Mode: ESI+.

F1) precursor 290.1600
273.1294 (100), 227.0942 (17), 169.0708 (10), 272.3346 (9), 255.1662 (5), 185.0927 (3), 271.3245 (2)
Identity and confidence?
The ion is C13H24NO6+. This scan alone may not settle the call. Elutes at 1.4 min.

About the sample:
Organism: Homo sapiens
Instrument: LTQ Velos ETD
Material: blood plasma
Method: LC-MS/MS lipidomics, positive mode
Study: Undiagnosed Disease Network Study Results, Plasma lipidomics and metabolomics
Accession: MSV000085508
